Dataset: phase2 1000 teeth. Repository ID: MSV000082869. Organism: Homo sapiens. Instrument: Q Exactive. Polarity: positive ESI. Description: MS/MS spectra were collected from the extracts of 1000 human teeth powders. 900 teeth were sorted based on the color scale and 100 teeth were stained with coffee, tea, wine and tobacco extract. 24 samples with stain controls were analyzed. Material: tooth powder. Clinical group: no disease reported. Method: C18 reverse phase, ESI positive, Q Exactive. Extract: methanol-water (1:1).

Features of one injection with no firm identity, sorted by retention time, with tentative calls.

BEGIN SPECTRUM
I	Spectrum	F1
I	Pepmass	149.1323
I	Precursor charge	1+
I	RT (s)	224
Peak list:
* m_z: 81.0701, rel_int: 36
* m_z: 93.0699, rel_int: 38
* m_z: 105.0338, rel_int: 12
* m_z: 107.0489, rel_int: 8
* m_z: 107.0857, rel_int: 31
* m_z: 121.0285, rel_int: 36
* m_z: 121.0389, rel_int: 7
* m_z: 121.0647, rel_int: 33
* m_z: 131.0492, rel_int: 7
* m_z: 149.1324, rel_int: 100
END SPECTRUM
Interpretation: Ion formula C11H17+; adduct and structure open. A better scan would help confirm this.

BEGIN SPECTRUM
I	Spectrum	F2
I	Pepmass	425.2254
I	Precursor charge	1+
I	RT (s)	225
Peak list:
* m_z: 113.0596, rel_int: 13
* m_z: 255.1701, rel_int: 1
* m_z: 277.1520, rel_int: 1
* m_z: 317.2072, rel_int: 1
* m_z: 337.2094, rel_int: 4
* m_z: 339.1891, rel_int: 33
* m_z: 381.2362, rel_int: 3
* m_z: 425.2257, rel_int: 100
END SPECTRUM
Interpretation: C19H34N2NaO7+; most likely C19H34N2O7 as [M+Na]+. No structure assigned.
Candidates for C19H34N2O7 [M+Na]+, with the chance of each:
  C=C(C)C(=O)OCCOC(=O)NCC(C)(C)CC(C)CCNC(=O)OCCO 0.11
  C=C(C)C(=O)OCCOC(=O)NCCC(C)CC(C)(C)CNC(=O)OCCO 0.09
  C=C(C)C(=O)OCCOC(=O)NCC(C)CC(C)(C)CCNC(=O)OCCO (in silico) 0.07
  C=C(C)C(=O)OCCOC(=O)NCCC(C)(C)CC(C)CNC(=O)OCCO (in silico) 0.06
  not listed 0.67
Assigned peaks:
  425.2257: C19H34N2NaO7+ (precursor)
  381.2362: C18H34N2NaO5+ (loss of CO2)
  339.1891: C15H28N2NaO5+ (loss of C4H6O2)
  337.2094: C16H30N2NaO4+ (loss of C3H4O3)
  113.0596: C6H9O2+

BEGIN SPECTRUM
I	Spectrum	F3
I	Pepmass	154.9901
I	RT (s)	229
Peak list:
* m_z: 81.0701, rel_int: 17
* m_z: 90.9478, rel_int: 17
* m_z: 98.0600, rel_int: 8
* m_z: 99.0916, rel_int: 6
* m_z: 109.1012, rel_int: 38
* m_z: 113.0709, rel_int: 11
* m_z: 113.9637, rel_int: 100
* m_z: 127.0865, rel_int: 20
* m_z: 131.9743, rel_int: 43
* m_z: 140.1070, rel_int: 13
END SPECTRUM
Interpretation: Likely inorganic or metal-containing ion.

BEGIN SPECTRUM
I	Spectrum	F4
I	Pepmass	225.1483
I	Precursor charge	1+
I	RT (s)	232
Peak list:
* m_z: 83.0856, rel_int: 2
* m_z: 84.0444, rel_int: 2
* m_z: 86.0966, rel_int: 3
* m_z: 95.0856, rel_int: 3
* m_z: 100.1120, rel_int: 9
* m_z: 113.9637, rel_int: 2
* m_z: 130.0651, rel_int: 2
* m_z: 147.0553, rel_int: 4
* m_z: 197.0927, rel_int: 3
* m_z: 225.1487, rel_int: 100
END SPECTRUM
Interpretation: Low-mass fragments fit 100.1120 C6H14N+, 95.0856 C7H11+, 86.0966 C5H12N+, 83.0856 C6H11+. Often a marker: 86.0966 (leucine or isoleucine immonium); isomers are possible.

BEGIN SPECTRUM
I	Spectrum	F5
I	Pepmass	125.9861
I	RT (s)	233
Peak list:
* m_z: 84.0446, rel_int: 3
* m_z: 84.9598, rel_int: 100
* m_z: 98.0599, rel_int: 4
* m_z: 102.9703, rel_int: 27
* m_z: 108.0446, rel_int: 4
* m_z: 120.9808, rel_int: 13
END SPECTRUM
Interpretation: Reads as calcium adduct ion (CaC3H4NO2+).

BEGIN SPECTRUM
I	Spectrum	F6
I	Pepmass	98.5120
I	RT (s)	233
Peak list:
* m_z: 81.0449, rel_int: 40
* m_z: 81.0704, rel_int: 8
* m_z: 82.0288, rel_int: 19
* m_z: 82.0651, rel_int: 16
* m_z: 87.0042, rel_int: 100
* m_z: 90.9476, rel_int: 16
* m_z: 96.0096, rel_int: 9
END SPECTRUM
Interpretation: No confident match or formula.

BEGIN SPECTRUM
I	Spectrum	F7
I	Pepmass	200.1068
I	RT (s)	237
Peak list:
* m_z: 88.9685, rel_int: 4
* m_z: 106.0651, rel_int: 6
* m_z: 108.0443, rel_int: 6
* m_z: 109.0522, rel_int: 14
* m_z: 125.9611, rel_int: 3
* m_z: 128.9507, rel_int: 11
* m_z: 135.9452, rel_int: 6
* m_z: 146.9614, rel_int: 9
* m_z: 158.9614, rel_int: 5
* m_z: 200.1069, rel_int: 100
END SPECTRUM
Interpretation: C13H14NO+; most likely C13H13NO as [M+H]+. No structure assigned.

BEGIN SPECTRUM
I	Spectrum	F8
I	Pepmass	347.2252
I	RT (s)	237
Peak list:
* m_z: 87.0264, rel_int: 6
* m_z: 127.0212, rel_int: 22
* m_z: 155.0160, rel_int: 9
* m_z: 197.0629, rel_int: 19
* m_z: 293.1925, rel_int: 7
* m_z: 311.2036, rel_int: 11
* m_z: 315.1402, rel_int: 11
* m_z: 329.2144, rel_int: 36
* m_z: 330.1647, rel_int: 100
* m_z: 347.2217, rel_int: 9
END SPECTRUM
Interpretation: Mass differences fit H2O to 329.2144, 2 H2O to 311.2036.

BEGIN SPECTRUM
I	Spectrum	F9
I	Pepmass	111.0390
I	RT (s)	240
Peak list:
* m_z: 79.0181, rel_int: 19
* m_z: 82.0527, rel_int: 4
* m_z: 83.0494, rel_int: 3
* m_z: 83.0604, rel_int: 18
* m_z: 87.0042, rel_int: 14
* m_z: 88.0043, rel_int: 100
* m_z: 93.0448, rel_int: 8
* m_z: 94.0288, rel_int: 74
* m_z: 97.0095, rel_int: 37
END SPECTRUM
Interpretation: Unknown.

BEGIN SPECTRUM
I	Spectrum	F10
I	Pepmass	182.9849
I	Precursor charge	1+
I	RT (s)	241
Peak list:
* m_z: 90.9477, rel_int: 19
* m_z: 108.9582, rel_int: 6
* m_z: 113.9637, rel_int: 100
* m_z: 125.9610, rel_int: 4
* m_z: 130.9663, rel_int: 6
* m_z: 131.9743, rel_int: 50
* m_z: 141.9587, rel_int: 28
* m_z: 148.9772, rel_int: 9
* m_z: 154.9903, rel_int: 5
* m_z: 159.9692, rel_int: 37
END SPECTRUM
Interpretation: Likely inorganic or metal-containing ion.

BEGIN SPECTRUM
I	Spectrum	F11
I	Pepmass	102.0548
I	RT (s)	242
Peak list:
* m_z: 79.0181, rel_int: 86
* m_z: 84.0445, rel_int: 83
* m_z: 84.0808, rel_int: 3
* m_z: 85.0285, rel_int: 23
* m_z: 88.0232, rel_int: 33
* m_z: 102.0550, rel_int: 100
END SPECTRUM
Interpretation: C4H8NO2+; most likely C4H7NO2 as [M+H]+. No structure assigned.

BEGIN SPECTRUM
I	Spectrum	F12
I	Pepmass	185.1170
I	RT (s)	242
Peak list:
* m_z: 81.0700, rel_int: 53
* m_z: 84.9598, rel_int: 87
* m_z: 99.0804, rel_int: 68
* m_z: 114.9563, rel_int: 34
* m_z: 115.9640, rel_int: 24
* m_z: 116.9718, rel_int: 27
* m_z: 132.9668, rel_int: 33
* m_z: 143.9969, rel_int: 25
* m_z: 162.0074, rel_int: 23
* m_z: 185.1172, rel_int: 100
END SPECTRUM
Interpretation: Ion formula C10H17O3+; adduct and structure open. A better scan would help confirm this. Much of the strong signal is not assigned to this ion.

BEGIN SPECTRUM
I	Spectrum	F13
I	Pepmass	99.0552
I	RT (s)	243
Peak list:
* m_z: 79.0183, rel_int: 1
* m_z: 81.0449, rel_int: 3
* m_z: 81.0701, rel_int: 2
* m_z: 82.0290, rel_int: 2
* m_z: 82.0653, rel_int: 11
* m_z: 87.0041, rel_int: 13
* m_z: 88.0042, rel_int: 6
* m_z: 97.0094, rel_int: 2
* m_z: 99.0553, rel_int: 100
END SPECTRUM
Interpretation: C4H7N2O+; most likely C4H6N2O as [M+H]+. No structure assigned.

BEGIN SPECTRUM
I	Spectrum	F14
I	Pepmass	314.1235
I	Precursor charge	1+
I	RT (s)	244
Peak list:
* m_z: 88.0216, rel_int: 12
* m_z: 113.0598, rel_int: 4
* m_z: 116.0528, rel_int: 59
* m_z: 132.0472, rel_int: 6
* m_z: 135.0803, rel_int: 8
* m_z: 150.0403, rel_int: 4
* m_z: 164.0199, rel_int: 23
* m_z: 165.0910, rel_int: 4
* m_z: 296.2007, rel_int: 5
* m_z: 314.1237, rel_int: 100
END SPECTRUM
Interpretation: Tentative composition C14H20NO7+. The call may need more than this one scan.

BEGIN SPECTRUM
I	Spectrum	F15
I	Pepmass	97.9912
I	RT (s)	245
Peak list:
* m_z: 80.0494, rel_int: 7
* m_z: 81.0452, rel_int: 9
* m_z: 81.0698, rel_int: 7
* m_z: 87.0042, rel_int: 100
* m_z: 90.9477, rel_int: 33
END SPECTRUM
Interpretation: No annotation.
